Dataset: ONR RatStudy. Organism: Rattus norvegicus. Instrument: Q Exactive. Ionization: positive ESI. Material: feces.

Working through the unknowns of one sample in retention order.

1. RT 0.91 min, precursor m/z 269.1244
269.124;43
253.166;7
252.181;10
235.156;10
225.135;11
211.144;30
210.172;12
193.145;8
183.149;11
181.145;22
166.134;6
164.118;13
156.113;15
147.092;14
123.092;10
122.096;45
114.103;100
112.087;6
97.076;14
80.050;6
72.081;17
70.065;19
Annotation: Mass differences fit CO2 to 225.135. Tentative formulas, best first: C11H17N4O4+ 0.65. The first would be C11H16N4O4 as [M+H]+. If C11H17N4O4+: peaks explained: 225.135 C10H17N4O2+, 181.145 C9H17N4+, 166.134 C9H16N3+, 164.118 C9H14N3+, 156.113 C7H14N3O+, 147.092 C9H11N2+, 123.092 C7H11N2+, 122.096 C8H12N+, 114.103 C5H12N3+, 112.087 C5H10N3+, 97.076 C5H9N2+, 80.050 C5H6N+, 72.081 C4H10N+, 70.065 C4H8N+.

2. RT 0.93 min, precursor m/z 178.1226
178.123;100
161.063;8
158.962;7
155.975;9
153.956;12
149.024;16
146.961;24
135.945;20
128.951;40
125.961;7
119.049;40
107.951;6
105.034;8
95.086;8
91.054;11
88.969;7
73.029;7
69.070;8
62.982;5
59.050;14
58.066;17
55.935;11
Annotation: The ion is C11H16NO+.

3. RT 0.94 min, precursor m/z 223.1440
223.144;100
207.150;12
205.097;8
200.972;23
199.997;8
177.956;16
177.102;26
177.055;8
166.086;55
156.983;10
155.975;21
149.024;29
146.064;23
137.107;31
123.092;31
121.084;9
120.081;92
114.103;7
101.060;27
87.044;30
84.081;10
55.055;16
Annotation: The ion is C12H19N2O2+. A better scan would help confirm this.
Peak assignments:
  223.144 C12H19N2O2+ precursor
  177.102 C10H13N2O+ loss of C2H6O
  166.086 C9H12NO2+ loss of C3H7N
  137.107 C8H13N2+ loss of C4H6O2
  123.092 C7H11N2+
  120.081 C8H10N+
  101.060 C5H9O2+
  87.044 C4H7O2+
  84.081 C5H10N+
  55.055 C4H7+

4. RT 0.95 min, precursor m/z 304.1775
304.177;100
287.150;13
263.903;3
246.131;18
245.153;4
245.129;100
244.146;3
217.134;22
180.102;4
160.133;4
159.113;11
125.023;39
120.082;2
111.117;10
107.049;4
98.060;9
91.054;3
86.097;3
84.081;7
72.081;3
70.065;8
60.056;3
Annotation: Likely N=C(N)NCCCC1NC(=O)C(Cc2ccccc2)NC1=O or a close isomer (C15H21N5O2, [M+H]+).
Peak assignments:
  304.177 C15H22N5O2+ precursor
  287.150 C15H19N4O2+ loss of NH3
  245.129 C14H17N2O2+ loss of CH5N3
  217.134 C13H17N2O+ loss of C2H5N3O
  159.113 C7H15N2O2+
  111.117 C8H15+
  98.060 C5H8NO+
  84.081 C5H10N+
  70.065 C4H8N+
Chance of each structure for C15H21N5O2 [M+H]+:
  N=C(N)NCCCC1NC(=O)C(Cc2ccccc2)NC1=O: 0.72
  not listed: 0.28

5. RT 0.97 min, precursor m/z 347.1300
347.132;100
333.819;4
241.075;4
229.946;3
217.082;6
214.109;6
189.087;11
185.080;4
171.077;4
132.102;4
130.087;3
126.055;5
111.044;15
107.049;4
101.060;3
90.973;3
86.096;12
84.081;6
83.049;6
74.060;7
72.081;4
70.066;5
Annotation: By mass alone: 130.087 C6H12NO2+, 86.096 C5H12N+, 84.081 C5H10N+, 74.060 C3H8NO+, 72.081 C4H10N+, 70.066 C4H8N+. Possible markers: 86.096 (leucine or isoleucine immonium), 84.081 (lysine or pipecolate immonium), 70.066 (proline immonium).

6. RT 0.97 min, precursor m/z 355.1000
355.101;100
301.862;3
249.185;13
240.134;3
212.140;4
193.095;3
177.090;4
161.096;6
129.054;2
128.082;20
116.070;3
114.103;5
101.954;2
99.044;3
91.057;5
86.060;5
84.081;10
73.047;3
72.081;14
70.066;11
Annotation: By mass alone: 116.070 C5H10NO2+, 86.060 C4H8NO+, 84.081 C5H10N+, 72.081 C4H10N+, 70.066 C4H8N+. Possible markers: 84.081 (lysine or pipecolate immonium), 70.066 (proline immonium).

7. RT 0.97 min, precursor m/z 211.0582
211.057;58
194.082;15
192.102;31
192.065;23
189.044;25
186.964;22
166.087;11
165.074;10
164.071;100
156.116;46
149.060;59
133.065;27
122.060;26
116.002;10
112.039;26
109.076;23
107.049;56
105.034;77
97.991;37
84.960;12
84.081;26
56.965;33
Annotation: Not annotated.

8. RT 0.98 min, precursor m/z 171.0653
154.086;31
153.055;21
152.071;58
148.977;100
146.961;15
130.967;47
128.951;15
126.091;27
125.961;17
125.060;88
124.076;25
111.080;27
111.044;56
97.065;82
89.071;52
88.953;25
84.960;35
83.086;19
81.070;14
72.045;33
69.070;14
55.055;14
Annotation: C8H11O4+; most likely C8H10O4 as [M+H]+. No structure assigned. Some main peaks are unassigned, so the spectrum may be mixed.

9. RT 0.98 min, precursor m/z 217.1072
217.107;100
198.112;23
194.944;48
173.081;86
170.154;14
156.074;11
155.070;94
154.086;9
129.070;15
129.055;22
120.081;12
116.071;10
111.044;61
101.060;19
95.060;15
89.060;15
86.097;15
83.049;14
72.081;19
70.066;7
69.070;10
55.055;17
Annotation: Mass differences fit C6H10O5 to 55.055. By mass alone: 120.081 C8H10N+, 95.060 C5H7N2+, 89.060 C4H9O2+, 86.097 C5H12N+, 83.049 C5H7O+, 72.081 C4H10N+, 70.066 C4H8N+, 69.070 C5H9+, 55.055 C4H7+. Possible markers: 89.060 (polyethylene glycol unit), 86.097 (leucine or isoleucine immonium).

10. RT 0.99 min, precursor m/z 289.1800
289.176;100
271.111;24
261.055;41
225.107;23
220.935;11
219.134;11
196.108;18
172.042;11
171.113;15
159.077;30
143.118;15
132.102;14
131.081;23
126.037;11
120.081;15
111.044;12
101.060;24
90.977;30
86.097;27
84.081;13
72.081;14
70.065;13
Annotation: By mass alone: 86.097 C5H12N+, 84.081 C5H10N+, 72.081 C4H10N+, 70.065 C4H8N+. Possible markers: 86.097 (leucine or isoleucine immonium), 84.081 (lysine or pipecolate immonium), 70.065 (proline immonium).

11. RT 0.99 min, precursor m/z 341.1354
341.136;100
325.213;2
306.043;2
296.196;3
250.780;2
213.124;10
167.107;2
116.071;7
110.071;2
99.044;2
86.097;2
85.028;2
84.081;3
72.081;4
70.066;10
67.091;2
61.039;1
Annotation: By mass alone: 116.071 C5H10NO2+, 110.071 C5H8N3+, 86.097 C5H12N+, 85.028 C4H5O2+, 84.081 C5H10N+, 72.081 C4H10N+, 70.066 C4H8N+. Possible markers: 110.071 (histidine immonium), 86.097 (leucine or isoleucine immonium), 84.081 (lysine or pipecolate immonium). Tentative formulas, best first: C16H17N6O3+ 0.22.

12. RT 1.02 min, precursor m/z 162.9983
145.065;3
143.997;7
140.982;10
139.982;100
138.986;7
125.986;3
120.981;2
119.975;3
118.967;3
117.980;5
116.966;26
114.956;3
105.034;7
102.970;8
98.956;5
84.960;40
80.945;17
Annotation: Likely inorganic or metal-containing ion. A better scan would help confirm this.

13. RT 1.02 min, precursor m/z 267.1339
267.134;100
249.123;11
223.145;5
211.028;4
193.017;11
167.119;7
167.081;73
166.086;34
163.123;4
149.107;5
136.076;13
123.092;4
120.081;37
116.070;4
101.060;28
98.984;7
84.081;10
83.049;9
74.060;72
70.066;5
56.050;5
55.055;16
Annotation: Tentatively H-Thr-Phe-OH, CC(O)C(N)C(=O)NC(Cc1ccccc1)C(=O)O or a related isomer (C13H18N2O4, [M+H]+).
Peak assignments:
  267.134 C13H19N2O4+ precursor
  249.123 C13H17N2O3+ loss of H2O
  223.145 C12H19N2O2+ loss of CO2
  167.119 C9H15N2O+
  167.081 C8H11N2O2+
  166.086 C9H12NO2+
  163.123 C10H15N2+
  149.107 C9H13N2+
  136.076 C8H10NO+
  123.092 C7H11N2+
  120.081 C8H10N+
  116.070 C5H10NO2+
  101.060 C5H9O2+
  84.081 C5H10N+
  83.049 C5H7O+
  74.060 C3H8NO+
  70.066 C4H8N+
  56.050 C3H6N+
  55.055 C4H7+
Chance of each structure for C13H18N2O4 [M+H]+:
  H-Thr-Phe-OH, CC(O)C(N)C(=O)NC(Cc1ccccc1)C(=O)O: 0.64
  not listed: 0.36

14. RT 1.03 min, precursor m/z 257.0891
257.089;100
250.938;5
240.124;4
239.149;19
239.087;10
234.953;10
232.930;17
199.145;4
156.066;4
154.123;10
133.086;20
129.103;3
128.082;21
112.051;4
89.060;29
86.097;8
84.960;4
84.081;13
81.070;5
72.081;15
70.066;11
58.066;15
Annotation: By mass alone: 156.066 C7H10NO3+, 129.103 C6H13N2O+, 89.060 C4H9O2+, 86.097 C5H12N+, 84.081 C5H10N+, 81.070 C6H9+, 72.081 C4H10N+, 70.066 C4H8N+, 58.066 C3H8N+. Possible markers: 89.060 (polyethylene glycol unit), 86.097 (leucine or isoleucine immonium), 84.081 (lysine or pipecolate immonium).

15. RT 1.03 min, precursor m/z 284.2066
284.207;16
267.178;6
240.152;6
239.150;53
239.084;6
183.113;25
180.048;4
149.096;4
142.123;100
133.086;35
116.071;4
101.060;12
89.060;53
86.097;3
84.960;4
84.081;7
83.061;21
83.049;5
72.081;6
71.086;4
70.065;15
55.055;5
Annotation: The ion is C12H30NO6+. A better scan would help confirm this.
Peak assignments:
  284.207 C12H30NO6+ precursor
  239.150 C10H23O6+ loss of C2H7N
  133.086 C6H13O3+
  101.060 C5H9O2+
  89.060 C4H9O2+
  83.049 C5H7O+
  71.086 C5H11+
  55.055 C4H7+
